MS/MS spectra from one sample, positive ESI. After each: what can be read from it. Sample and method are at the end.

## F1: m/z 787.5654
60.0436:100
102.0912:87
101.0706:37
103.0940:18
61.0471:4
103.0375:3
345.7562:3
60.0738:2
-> By mass alone: 101.0706 C4H9N2O+, 60.0436 C2H6NO+. Formula: undetermined. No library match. Eluted at 9.2 min.

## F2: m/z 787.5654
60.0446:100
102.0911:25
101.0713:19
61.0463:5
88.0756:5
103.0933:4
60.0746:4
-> By mass alone: 101.0713 C4H9N2O+, 60.0446 C2H6NO+. Formula: undetermined. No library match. Eluted at 9.3 min.

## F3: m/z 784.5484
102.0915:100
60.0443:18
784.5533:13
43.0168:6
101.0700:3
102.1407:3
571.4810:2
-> By mass alone: 60.0443 C2H6NO+, 43.0168 C2H3O+. Formula: undetermined. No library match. Eluted at 9.4 min.

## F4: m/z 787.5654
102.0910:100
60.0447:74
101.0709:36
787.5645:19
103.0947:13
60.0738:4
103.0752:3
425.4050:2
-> By mass alone: 101.0709 C4H9N2O+, 60.0447 C2H6NO+. Formula: undetermined. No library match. Eluted at 9.3 min.

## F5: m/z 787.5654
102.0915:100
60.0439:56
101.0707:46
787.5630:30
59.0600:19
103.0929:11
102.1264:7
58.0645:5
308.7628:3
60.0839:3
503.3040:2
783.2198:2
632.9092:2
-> By mass alone: 102.1264 C6H16N+, 101.0707 C4H9N2O+, 60.0439 C2H6NO+, 59.0600 C2H7N2+, 58.0645 C3H8N+. Formula: undetermined. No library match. Eluted at 9.2 min.

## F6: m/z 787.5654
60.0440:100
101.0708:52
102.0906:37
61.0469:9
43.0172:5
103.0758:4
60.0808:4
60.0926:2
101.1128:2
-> By mass alone: 101.0708 C4H9N2O+, 60.0440 C2H6NO+. Formula: undetermined. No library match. Eluted at 9.3 min.

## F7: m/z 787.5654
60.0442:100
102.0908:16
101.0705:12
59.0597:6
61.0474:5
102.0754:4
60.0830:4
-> By mass alone: 101.0705 C4H9N2O+, 60.0442 C2H6NO+, 59.0597 C2H7N2+. Formula: undetermined. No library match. Eluted at 9.2 min.

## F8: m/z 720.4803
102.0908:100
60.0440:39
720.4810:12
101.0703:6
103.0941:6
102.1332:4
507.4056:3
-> By mass alone: 101.0703 C4H9N2O+, 60.0440 C2H6NO+. Formula: undetermined. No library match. Eluted at 9.2 min.

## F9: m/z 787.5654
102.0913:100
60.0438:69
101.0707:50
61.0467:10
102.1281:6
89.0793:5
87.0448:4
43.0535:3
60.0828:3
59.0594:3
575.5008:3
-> By mass alone: 102.1281 C6H16N+, 101.0707 C4H9N2O+, 60.0438 C2H6NO+. Formula: undetermined. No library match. Eluted at 9.3 min.

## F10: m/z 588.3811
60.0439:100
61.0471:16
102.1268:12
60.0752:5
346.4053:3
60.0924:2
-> By mass alone: 102.1268 C6H16N+, 60.0439 C2H6NO+. Formula: undetermined. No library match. Eluted at 9.4 min.

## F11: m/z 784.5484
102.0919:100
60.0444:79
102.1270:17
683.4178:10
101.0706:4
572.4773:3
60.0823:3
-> By mass alone: 102.1270 C6H16N+, 102.0919 C5H12NO+, 60.0444 C2H6NO+. Formula: undetermined. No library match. Eluted at 9.3 min.

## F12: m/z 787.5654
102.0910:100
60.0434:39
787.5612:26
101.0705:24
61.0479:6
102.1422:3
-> By mass alone: 101.0705 C4H9N2O+, 60.0434 C2H6NO+. Formula: undetermined. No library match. Eluted at 9.3 min.

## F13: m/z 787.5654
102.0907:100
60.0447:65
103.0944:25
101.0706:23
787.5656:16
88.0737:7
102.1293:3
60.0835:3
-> By mass alone: 101.0706 C4H9N2O+, 60.0447 C2H6NO+. Formula: undetermined. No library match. Eluted at 9.4 min.

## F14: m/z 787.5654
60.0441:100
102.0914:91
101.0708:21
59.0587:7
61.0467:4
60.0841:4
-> By mass alone: 101.0708 C4H9N2O+, 60.0441 C2H6NO+. Formula: undetermined. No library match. Eluted at 9.4 min.

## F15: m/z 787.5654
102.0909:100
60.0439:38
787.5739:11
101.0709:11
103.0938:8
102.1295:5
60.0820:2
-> By mass alone: 101.0709 C4H9N2O+, 60.0439 C2H6NO+. Formula: undetermined. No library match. Eluted at 9.3 min.

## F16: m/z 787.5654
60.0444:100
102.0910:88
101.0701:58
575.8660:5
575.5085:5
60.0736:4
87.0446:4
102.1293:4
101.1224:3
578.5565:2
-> By mass alone: 101.0701 C4H9N2O+, 60.0444 C2H6NO+. Formula: undetermined. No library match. Eluted at 9.3 min.

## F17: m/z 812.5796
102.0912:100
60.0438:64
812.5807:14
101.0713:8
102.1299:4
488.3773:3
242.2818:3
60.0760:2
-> By mass alone: 101.0713 C4H9N2O+, 60.0438 C2H6NO+. Formula: undetermined. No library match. Eluted at 9.2 min.

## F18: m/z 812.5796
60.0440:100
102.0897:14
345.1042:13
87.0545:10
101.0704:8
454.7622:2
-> By mass alone: 101.0704 C4H9N2O+, 87.0545 C3H7N2O+, 60.0440 C2H6NO+. Formula: undetermined. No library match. Eluted at 9.3 min.

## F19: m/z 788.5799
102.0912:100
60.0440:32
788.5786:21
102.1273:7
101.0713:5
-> By mass alone: 102.1273 C6H16N+, 101.0713 C4H9N2O+, 60.0440 C2H6NO+. Formula: undetermined. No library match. Eluted at 9.4 min.

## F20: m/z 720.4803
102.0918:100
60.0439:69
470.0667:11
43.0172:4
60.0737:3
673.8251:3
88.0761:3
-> By mass alone: 102.0918 C5H12NO+, 60.0439 C2H6NO+. Candidate ion formulas, none certain: C37H71NO10P+ 0.20. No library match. Eluted at 9.3 min.

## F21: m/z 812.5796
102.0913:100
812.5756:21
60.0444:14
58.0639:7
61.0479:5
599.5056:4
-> By mass alone: 60.0444 C2H6NO+, 58.0639 C3H8N+. Formula: undetermined. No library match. Eluted at 9.4 min.

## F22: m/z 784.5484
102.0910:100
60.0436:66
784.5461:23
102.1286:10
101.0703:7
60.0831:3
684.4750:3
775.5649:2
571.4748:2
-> By mass alone: 102.1286 C6H16N+, 101.0703 C4H9N2O+, 60.0436 C2H6NO+. Formula: undetermined. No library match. Eluted at 9.3 min.

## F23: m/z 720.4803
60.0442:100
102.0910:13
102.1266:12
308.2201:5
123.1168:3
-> By mass alone: 102.1266 C6H16N+, 60.0442 C2H6NO+. Candidate ion formulas, none certain: C37H71NO10P+ 0.42. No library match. Eluted at 9.3 min.

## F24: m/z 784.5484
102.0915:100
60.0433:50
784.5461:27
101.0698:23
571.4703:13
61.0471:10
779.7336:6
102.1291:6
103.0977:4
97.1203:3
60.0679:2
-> By mass alone: 101.0698 C4H9N2O+, 60.0433 C2H6NO+. Formula: undetermined. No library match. Eluted at 9.3 min.

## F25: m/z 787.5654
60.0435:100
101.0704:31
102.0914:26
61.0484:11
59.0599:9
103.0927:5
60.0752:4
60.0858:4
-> By mass alone: 101.0704 C4H9N2O+, 60.0435 C2H6NO+, 59.0599 C2H7N2+. Formula: undetermined. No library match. Eluted at 9.3 min.

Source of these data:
Species: Thapsia garganica
Preparation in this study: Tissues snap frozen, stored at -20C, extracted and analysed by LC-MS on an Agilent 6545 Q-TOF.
Study: Thapsia Chemical Defense
